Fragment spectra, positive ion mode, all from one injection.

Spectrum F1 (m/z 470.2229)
85.0284 : 9 [C4H5O2+]
88.0758 : 8
121.9895 : 6
131.0702 : 100 [C6H11O3+]
145.0485 : 11 [C6H9O4+]
293.1237 : 12 [C12H21O8+ (loss of C7H15NO4)]
470.2235 : 42 [C19H36NO12+ precursor]
Best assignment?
Ion C19H36NO12+, likely [M+NH4]+ of C19H32O12; structure open. Observed at 0.7 min.

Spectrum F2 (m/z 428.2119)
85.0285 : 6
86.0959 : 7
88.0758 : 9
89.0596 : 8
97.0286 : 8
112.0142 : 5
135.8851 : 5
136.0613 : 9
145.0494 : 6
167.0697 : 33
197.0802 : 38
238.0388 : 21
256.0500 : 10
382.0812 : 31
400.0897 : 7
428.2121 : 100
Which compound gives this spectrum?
Small ions: 145.0494 C6H9O4+, 97.0286 C5H5O2+, 89.0596 C4H9O2+, 88.0758 C4H10NO+, 86.0959 C5H12N+, 85.0285 C4H5O2+. Often a marker: 89.0596 (polyethylene glycol unit), 86.0959 (leucine or isoleucine immonium); isomers are possible. Observed at 0.6 min.

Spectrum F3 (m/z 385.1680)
81.0336 : 14 [C5H5O+]
85.0283 : 100 [C4H5O2+]
86.0598 : 4
87.0439 : 2
91.0389 : 5 [C3H7O3+]
97.0283 : 51 [C5H5O2+]
99.0441 : 2
101.0596 : 5 [C5H9O2+]
103.0389 : 4
107.0489 : 21 [C7H7O+]
109.0283 : 10 [C6H5O2+]
115.0388 : 27 [C5H7O3+]
123.0551 : 5
127.0387 : 39 [C6H7O3+]
130.0497 : 18
133.0493 : 29 [C5H9O4+]
145.0493 : 54 [C6H9O4+]
163.0599 : 11 [C6H11O5+]
164.0703 : 6
169.0854 : 10 [C9H13O3+]
187.0964 : 5 [C9H15O4+ (loss of C6H14O7)]
208.0601 : 16
226.0711 : 6
253.1278 : 2
331.1301 : 4
349.1412 : 3
Identity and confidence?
Ion C15H29O11+, likely [M+H]+ of C15H28O11; structure open. Observed at 0.6 min.

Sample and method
Organism or sample type: Cucumis melo
MS platform: Q Exactive
Run details: treatment: Bacillus velezensis FZB42; time: 5 days; material: root, start section; genotype: FZB42 bmyA mutant
Project: bacterized roots
Tags: Bacterized melon roots
